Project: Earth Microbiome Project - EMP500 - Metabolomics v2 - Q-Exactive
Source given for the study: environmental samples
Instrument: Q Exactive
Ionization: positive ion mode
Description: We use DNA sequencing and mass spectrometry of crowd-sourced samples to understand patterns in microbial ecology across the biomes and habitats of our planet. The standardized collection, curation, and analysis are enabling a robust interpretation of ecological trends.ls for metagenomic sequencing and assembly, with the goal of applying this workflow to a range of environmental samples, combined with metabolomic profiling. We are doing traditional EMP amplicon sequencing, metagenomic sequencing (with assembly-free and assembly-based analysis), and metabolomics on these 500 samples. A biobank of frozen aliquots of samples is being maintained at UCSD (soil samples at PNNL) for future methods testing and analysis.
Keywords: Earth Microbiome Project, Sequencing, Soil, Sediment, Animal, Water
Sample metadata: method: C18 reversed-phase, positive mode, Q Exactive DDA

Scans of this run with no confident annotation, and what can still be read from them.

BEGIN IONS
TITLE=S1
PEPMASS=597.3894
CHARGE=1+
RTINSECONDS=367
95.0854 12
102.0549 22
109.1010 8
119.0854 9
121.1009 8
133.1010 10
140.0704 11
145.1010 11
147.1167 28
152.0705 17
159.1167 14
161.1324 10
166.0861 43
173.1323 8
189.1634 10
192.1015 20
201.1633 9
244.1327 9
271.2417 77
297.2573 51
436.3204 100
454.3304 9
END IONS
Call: Ion formula probably C35H53N2O6+.
Peak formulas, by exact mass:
  95.0854 = C7H11+
  102.0549 = C4H8NO2+
  109.1010 = C8H13+
  119.0854 = C9H11+
  140.0704 = C7H10NO2+
  145.1010 = C11H13+
  147.1167 = C11H15+
  152.0705 = C8H10NO2+
  159.1167 = C12H15+
  161.1324 = C12H17+
  166.0861 = C9H12NO2+
  173.1323 = C13H17+
  189.1634 = C14H21+
  192.1015 = C11H14NO2+
  201.1633 = C15H21+
  244.1327 = C15H18NO2+
  271.2417 = C20H31+
  297.2573 = C22H33+
  436.3204 = C29H42NO2+ loss of C6H11NO4
  454.3304 = C29H44NO3+ loss of C6H9NO3

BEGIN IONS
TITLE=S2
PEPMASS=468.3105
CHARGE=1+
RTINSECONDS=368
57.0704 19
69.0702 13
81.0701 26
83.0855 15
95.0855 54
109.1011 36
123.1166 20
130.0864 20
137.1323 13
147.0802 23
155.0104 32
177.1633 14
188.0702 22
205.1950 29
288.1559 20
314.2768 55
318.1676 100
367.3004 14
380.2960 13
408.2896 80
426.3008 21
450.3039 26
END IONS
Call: Ion formula probably C22H47NO7P+. This scan alone may not settle the call.
Peak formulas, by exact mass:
  57.0704 = C4H9+
  69.0702 = C5H9+
  81.0701 = C6H9+
  83.0855 = C6H11+
  95.0855 = C7H11+
  109.1011 = C8H13+
  130.0864 = C6H12NO2+
  137.1323 = C10H17+
  147.0802 = C10H11O+
  155.0104 = C3H8O5P+
  177.1633 = C13H21+
  188.0702 = C11H10NO2+
  205.1950 = C15H25+
  288.1559 = C10H27NO6P+ loss of C12H20O
  318.1676 = C11H29NO7P+ loss of C11H18

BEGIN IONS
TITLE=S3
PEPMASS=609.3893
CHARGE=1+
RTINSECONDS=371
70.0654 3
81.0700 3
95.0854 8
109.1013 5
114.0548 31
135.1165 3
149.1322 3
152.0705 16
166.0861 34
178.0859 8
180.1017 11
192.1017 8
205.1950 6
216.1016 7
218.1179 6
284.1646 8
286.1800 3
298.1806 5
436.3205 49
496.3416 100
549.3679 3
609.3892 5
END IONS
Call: Likely formula C36H52N2O6 ([M+H]+, ion C36H53N2O6+).
Peak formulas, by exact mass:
  95.0854 = C7H11+
  109.1013 = C8H13+
  114.0548 = C5H8NO2+
  152.0705 = C8H10NO2+
  166.0861 = C9H12NO2+
  178.0859 = C10H12NO2+
  180.1017 = C10H14NO2+
  192.1017 = C11H14NO2+
  205.1950 = C15H25+
  216.1016 = C13H14NO2+
  218.1179 = C13H16NO2+
  284.1646 = C18H22NO2+
  298.1806 = C19H24NO2+
  436.3205 = C29H42NO2+ loss of C7H11NO4
  496.3416 = C31H46NO4+ loss of C5H7NO2
  609.3892 = C36H53N2O6+ (precursor)

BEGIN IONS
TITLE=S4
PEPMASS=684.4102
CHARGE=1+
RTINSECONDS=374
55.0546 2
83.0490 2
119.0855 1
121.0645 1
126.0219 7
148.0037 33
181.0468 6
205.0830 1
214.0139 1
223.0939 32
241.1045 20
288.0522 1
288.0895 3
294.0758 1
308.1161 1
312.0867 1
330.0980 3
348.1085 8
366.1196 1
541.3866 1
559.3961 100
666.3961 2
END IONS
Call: Ion formula probably C34H63NNaO9S+. This ion alone may not settle the call.
Peak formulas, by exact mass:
  126.0219 = C2H8NO3S+
  181.0468 = C7H10NaO4+
  223.0939 = C10H16NaO4+
  559.3961 = C32H56NaO6+ loss of C2H7NO3S

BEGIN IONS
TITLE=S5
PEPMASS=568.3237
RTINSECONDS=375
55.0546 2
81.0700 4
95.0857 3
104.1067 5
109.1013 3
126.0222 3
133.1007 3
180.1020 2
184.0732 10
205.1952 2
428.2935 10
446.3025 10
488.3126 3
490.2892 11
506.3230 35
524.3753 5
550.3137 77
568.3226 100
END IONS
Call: Ion formula probably C31H47NNaO7+.
Peak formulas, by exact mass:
  81.0700 = C6H9+
  104.1067 = C5H14NO+
  184.0732 = C10H11NNaO+
  446.3025 = C28H41NNaO2+ loss of C3H6O5
  490.2892 = C26H43NaO7+•
  506.3230 = C30H45NNaO4+ loss of CH2O3
  550.3137 = C31H45NNaO6+ loss of H2O
  568.3226 = C31H47NNaO7+ (precursor)

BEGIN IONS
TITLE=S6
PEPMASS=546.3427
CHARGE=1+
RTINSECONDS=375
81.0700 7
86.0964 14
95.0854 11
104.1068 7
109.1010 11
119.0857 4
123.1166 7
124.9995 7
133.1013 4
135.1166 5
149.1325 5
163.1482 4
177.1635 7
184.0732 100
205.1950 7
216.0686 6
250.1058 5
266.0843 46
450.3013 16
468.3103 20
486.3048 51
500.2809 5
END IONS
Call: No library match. Formula: undetermined. Small ions: 109.1010 C8H13+, 104.1068 C5H14NO+, 95.0854 C7H11+, 86.0964 C5H12N+, 81.0700 C6H9+.

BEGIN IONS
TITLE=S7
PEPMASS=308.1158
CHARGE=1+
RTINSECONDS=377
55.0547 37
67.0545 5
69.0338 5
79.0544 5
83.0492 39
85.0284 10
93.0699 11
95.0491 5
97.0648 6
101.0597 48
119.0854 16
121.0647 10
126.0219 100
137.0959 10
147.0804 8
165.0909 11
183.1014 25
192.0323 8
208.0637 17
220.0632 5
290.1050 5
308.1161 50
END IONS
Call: Ion formula probably C12H22NO6S+.
Peak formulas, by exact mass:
  55.0547 = C4H7+
  67.0545 = C5H7+
  69.0338 = C4H5O+
  79.0544 = C6H7+
  83.0492 = C5H7O+
  85.0284 = C4H5O2+
  93.0699 = C7H9+
  95.0491 = C6H7O+
  97.0648 = C6H9O+
  101.0597 = C5H9O2+
  119.0854 = C9H11+ loss of C3H11NO6S
  121.0647 = C8H9O+ loss of C4H13NO5S
  126.0219 = C2H8NO3S+ loss of C10H14O3
  137.0959 = C9H13O+ loss of C3H9NO5S
  147.0804 = C10H11O+ loss of C2H11NO5S
  165.0909 = C10H13O2+ loss of C2H9NO4S
  183.1014 = C10H15O3+ loss of C2H7NO3S
  192.0323 = C6H10NO4S+ loss of C6H12O2
  208.0637 = C7H14NO4S+ loss of C5H8O2
  220.0632 = C8H14NO4S+ loss of C4H8O2
  290.1050 = C12H20NO5S+ loss of H2O
  308.1161 = C12H22NO6S+ (precursor)

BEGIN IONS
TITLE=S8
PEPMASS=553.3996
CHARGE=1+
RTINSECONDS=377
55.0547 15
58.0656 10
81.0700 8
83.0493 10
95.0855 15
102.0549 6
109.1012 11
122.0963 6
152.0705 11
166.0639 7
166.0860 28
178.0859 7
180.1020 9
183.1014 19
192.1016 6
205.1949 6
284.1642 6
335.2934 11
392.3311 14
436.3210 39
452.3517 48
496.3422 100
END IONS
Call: Ion formula probably C34H53N2O4+.
Peak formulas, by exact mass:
  55.0547 = C4H7+
  58.0656 = C3H8N+
  81.0700 = C6H9+
  83.0493 = C5H7O+
  95.0855 = C7H11+
  102.0549 = C4H8NO2+
  109.1012 = C8H13+
  122.0963 = C8H12N+
  152.0705 = C8H10NO2+
  166.0860 = C9H12NO2+
  178.0859 = C10H12NO2+
  180.1020 = C10H14NO2+
  183.1014 = C10H15O3+
  192.1016 = C11H14NO2+
  205.1949 = C15H25+
  284.1642 = C18H22NO2+
  335.2934 = C22H39O2+
  392.3311 = C28H42N+ loss of C6H11NO4
  436.3210 = C29H42NO2+ loss of C5H11NO2
  452.3517 = C30H46NO2+ loss of C4H7NO2
  496.3422 = C31H46NO4+ loss of C3H7N

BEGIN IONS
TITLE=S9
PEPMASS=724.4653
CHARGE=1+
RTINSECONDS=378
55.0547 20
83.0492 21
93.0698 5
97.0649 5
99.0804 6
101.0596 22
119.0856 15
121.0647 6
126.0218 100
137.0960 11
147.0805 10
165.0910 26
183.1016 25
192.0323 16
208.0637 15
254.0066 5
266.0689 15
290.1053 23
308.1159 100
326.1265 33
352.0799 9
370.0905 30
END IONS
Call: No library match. Formula candidates: C36H70NO11S+ 0.53. If C36H70NO11S+: peaks explained: 326.1265 C12H24NO7S+, 308.1159 C12H22NO6S+, 290.1053 C12H20NO5S+, 266.0689 C9H16NO6S+, 208.0637 C7H14NO4S+, 192.0323 C6H10NO4S+, 183.1016 C10H15O3+, 165.0910 C10H13O2+, 147.0805 C10H11O+, 137.0960 C9H13O+, 121.0647 C8H9O+, 119.0856 C9H11+, 101.0596 C5H9O2+, 99.0804 C6H11O+, 97.0649 C6H9O+, 93.0698 C7H9+, 83.0492 C5H7O+, 55.0547 C4H7+.

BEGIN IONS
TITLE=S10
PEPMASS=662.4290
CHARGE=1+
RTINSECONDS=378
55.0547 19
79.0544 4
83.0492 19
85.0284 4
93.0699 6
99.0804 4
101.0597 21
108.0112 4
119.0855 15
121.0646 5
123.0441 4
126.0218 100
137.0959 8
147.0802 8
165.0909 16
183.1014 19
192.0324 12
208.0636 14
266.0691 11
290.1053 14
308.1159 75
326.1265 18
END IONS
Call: Ion formula probably C34H64NO9S+.
Peak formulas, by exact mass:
  55.0547 = C4H7+
  83.0492 = C5H7O+
  85.0284 = C4H5O2+
  93.0699 = C7H9+
  99.0804 = C6H11O+
  101.0597 = C5H9O2+
  119.0855 = C9H11+
  121.0646 = C8H9O+
  126.0218 = C2H8NO3S+
  137.0959 = C9H13O+
  147.0802 = C10H11O+
  165.0909 = C10H13O2+
  183.1014 = C10H15O3+
  192.0324 = C6H10NO4S+
  208.0636 = C7H14NO4S+
  266.0691 = C9H16NO6S+
  290.1053 = C12H20NO5S+
  308.1159 = C12H22NO6S+
  326.1265 = C12H24NO7S+

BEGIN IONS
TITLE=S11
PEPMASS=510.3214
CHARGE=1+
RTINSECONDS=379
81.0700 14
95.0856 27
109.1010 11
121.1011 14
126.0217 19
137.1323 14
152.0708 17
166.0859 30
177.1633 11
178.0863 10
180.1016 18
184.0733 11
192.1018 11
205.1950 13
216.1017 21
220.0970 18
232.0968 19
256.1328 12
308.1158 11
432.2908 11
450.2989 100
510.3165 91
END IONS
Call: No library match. Formula candidates: C31H44NO5+ 0.90. If C31H44NO5+: fragments: 450.2989 C29H40NO3+, 432.2908 C29H38NO2+, 256.1328 C16H18NO2+, 232.0968 C13H14NO3+, 220.0970 C12H14NO3+, 216.1017 C13H14NO2+, 205.1950 C15H25+, 192.1018 C11H14NO2+, 180.1016 C10H14NO2+, 178.0863 C10H12NO2+, 177.1633 C13H21+, 166.0859 C9H12NO2+, 152.0708 C8H10NO2+, 137.1323 C10H17+, 109.1010 C8H13+, 95.0856 C7H11+, 81.0700 C6H9+. Mass differences fit C2H4O2 to 450.2989.

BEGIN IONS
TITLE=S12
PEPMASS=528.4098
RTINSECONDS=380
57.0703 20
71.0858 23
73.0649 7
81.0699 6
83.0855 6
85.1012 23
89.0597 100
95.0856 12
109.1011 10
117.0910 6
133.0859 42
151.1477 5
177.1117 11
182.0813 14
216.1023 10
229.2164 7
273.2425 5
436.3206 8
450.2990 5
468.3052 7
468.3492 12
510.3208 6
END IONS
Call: [M+NH4]+ of C26H54O9; a weak lead is CCCCCCCCCCOCCOCCOCCOCCOCCOCCOCCOCCO or something close to it. Likely class: Organooxygen compounds.
Candidates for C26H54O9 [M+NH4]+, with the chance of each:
  0.68 CCCCCCCCCCOCCOCCOCCOCCOCCOCCOCCOCCO
  0.32 other
Peak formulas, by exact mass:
  57.0703 = C4H9+
  71.0858 = C5H11+
  73.0649 = C4H9O+
  81.0699 = C6H9+
  83.0855 = C6H11+
  85.1012 = C6H13+
  89.0597 = C4H9O2+
  95.0856 = C7H11+
  109.1011 = C8H13+
  117.0910 = C6H13O2+
  151.1477 = C11H19+
  177.1117 = C8H17O4+
  182.0813 = C9H12NO3+
  229.2164 = C14H29O2+
  273.2425 = C16H33O3+

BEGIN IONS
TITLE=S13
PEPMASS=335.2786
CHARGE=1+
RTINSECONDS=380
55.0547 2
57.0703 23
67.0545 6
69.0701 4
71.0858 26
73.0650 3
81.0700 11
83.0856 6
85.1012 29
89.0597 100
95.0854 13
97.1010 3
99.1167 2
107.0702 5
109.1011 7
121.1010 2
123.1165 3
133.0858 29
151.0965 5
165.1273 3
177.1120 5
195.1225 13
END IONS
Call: [M+H]+ of C18H38O5; a weak lead is 2-[2-[2-(2-decoxyethoxy)ethoxy]ethoxy]ethanol, CCCCCCCCCCOCCOCCOCCOCCO or something close to it. Likely class: Organooxygen compounds.
Candidates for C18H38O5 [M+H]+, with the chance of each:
  0.68 2-[2-[2-(2-decoxyethoxy)ethoxy]ethoxy]ethanol, CCCCCCCCCCOCCOCCOCCOCCO
  0.32 other
Peak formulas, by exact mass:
  57.0703 = C4H9+
  67.0545 = C5H7+
  71.0858 = C5H11+
  81.0700 = C6H9+
  83.0856 = C6H11+
  85.1012 = C6H13+
  95.0854 = C7H11+
  107.0702 = C4H11O3+
  109.1011 = C8H13+
  151.0965 = C6H15O4+ loss of C12H24O
  195.1225 = C8H19O5+ loss of C10H20

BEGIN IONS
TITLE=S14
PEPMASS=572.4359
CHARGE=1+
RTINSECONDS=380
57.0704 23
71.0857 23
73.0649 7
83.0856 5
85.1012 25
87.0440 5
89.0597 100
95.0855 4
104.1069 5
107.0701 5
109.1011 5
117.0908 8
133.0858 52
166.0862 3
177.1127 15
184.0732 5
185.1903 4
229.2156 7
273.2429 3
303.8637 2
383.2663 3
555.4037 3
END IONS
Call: [M+NH4]+ of C28H58O10; a weak lead is CCCCCCCCCCOCCOCCOCCOCCOCCOCCOCCOCCOCCO or something close to it. Likely class: Organooxygen compounds.
Candidates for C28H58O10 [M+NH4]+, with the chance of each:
  0.53 CCCCCCCCCCOCCOCCOCCOCCOCCOCCOCCOCCOCCO
  0.04 CC(C)CCCCCCCOCCOCCOCCOCCOCCOCCOCCOCCOCCO
  0.43 other
Peak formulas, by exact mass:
  57.0704 = C4H9+
  71.0857 = C5H11+
  73.0649 = C4H9O+
  83.0856 = C6H11+
  85.1012 = C6H13+
  87.0440 = C4H7O2+
  89.0597 = C4H9O2+
  107.0701 = C4H11O3+
  109.1011 = C8H13+
  117.0908 = C6H13O2+
  177.1127 = C8H17O4+
  229.2156 = C14H29O2+

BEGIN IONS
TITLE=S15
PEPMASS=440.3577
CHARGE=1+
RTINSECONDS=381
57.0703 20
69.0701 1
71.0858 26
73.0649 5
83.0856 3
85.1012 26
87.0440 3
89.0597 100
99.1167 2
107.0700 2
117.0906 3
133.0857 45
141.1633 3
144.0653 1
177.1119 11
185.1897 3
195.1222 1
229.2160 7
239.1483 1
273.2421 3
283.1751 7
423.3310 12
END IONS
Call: [M+NH4]+ of C22H46O7; a weak lead is CCCCCCCCCCOCCOCCOCCOCCOCCOCCO or something close to it. Likely class: Organooxygen compounds.
Candidates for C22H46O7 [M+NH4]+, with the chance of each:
  0.64 CCCCCCCCCCOCCOCCOCCOCCOCCOCCO
  0.06 CC(C)CCCCCCCOCCOCCOCCOCCOCCOCCO
  0.30 other
Peak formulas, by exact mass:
  57.0703 = C4H9+
  71.0858 = C5H11+
  73.0649 = C4H9O+
  85.1012 = C6H13+
  89.0597 = C4H9O2+
  177.1119 = C8H17O4+
  229.2160 = C14H29O2+
  283.1751 = C12H27O7+ loss of C10H23N
  423.3310 = C22H47O7+ loss of NH3

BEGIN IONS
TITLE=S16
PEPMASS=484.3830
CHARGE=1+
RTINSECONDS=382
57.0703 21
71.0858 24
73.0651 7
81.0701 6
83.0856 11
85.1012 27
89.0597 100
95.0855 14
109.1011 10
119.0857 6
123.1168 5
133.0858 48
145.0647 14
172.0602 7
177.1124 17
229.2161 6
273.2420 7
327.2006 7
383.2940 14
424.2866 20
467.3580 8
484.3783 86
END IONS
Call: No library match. Formula: undetermined. Small ions: 119.0857 C9H11+, 109.1011 C8H13+, 95.0855 C7H11+, 89.0597 C4H9O2+, 85.1012 C6H13+, 83.0856 C6H11+, 81.0701 C6H9+, 73.0651 C4H9O+, 71.0858 C5H11+, 57.0703 C4H9+. Possible markers: 89.0597 (polyethylene glycol unit).

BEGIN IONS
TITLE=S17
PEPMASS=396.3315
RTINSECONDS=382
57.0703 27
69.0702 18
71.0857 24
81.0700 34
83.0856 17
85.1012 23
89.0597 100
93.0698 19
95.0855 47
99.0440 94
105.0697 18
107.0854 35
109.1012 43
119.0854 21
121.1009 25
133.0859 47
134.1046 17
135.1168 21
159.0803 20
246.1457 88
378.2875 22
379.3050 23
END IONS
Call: Likely formula C20H42O6 ([M+NH4]+, ion C20H46NO6+). Likely class: Organooxygen compounds. This scan alone may not settle the call.
Candidates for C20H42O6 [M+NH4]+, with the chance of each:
  0.42 2-[2-[2-[2-(2-decoxyethoxy)ethoxy]ethoxy]ethoxy]ethanol, CCCCCCCCCCOCCOCCOCCOCCOCCO
  0.05 CCCCC(C)CCCCOCCOCCOCCOCCOCCO
  0.04 CCCCCCC(C)CCOCCOCCOCCOCCOCCO
  0.03 CC(C)CCCCCCCOCCOCCOCCOCCOCCO
  0.03 CCCCCC(C)CCCOCCOCCOCCOCCOCCO
  0.43 other
Peak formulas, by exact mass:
  57.0703 = C4H9+
  69.0702 = C5H9+
  71.0857 = C5H11+
  81.0700 = C6H9+
  83.0856 = C6H11+
  85.1012 = C6H13+
  89.0597 = C4H9O2+
  93.0698 = C7H9+
  95.0855 = C7H11+
  99.0440 = C5H7O2+
  105.0697 = C8H9+
  107.0854 = C8H11+
  109.1012 = C8H13+
  119.0854 = C9H11+
  379.3050 = C20H43O6+ loss of NH3

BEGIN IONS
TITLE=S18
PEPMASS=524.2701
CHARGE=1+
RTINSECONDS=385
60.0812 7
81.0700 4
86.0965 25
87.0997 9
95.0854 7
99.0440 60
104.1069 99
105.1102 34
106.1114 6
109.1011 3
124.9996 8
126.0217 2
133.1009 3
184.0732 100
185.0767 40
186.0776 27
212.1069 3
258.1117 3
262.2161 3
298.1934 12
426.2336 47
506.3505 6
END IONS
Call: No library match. Formula: undetermined. Small ions: 104.1069 C5H14NO+, 99.0440 C5H7O2+, 95.0854 C7H11+, 86.0965 C5H12N+, 60.0812 C3H10N+. Possible markers: 104.1069 (choline).

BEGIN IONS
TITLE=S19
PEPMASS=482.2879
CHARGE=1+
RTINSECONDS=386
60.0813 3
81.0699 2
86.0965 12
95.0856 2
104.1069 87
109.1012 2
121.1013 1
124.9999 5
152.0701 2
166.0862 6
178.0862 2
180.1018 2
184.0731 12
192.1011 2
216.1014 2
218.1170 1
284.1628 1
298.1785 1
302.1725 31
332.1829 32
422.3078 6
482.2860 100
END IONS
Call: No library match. Formula candidates: C22H45NO8P+ 0.71. The first would be C22H44NO8P as [M+H]+. If C22H45NO8P+: peaks explained: 332.1829 C12H31NO7P+, 302.1725 C11H29NO6P+, 184.0731 C5H15NO4P+, 166.0862 C9H12NO2+, 124.9999 C2H6O4P+, 104.1069 C5H14NO+, 86.0965 C5H12N+.

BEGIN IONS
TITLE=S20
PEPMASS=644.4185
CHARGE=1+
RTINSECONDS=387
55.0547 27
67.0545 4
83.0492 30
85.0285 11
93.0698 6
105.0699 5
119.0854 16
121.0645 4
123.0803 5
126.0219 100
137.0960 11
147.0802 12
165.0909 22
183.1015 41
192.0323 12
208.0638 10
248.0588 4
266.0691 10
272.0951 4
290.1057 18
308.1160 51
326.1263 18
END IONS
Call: Ion formula probably C34H62NO8S+. This ion alone may not settle the call.
Peak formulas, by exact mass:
  55.0547 = C4H7+
  67.0545 = C5H7+
  83.0492 = C5H7O+
  85.0285 = C4H5O2+
  93.0698 = C7H9+
  105.0699 = C8H9+
  119.0854 = C9H11+
  121.0645 = C8H9O+
  123.0803 = C8H11O+
  126.0219 = C2H8NO3S+
  137.0960 = C9H13O+
  147.0802 = C10H11O+
  165.0909 = C10H13O2+
  183.1015 = C10H15O3+
  192.0323 = C6H10NO4S+
  208.0638 = C7H14NO4S+
  248.0588 = C9H14NO5S+
  266.0691 = C9H16NO6S+
  272.0951 = C12H18NO4S+
  290.1057 = C12H20NO5S+
  308.1160 = C12H22NO6S+
  326.1263 = C12H24NO7S+

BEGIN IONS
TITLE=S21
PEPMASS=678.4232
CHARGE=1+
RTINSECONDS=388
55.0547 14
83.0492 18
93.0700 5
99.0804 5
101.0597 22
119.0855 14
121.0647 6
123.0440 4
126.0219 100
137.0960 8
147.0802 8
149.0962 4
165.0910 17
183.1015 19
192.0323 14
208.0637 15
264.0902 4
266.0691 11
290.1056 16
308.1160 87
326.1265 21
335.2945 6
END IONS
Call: Ion formula probably C34H64NO10S+.
Peak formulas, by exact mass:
  55.0547 = C4H7+
  83.0492 = C5H7O+
  93.0700 = C7H9+
  99.0804 = C6H11O+
  101.0597 = C5H9O2+
  119.0855 = C9H11+
  121.0647 = C8H9O+
  126.0219 = C2H8NO3S+
  137.0960 = C9H13O+
  147.0802 = C10H11O+
  165.0910 = C10H13O2+
  183.1015 = C10H15O3+
  192.0323 = C6H10NO4S+
  208.0637 = C7H14NO4S+
  266.0691 = C9H16NO6S+
  290.1056 = C12H20NO5S+
  308.1160 = C12H22NO6S+
  326.1265 = C12H24NO7S+
  335.2945 = C22H39O2+

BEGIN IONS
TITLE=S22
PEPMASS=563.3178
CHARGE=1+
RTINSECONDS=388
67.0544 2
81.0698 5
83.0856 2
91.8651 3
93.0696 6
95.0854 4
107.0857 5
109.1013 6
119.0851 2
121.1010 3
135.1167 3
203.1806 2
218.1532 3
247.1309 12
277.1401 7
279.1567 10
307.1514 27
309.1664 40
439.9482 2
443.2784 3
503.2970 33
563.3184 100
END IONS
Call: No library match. Formula: undetermined. Mass differences fit C2H4O2 to 503.2970. Small ions: 119.0851 C9H11+, 109.1013 C8H13+, 107.0857 C8H11+, 95.0854 C7H11+, 93.0696 C7H9+, 83.0856 C6H11+, 81.0698 C6H9+, 67.0544 C5H7+.
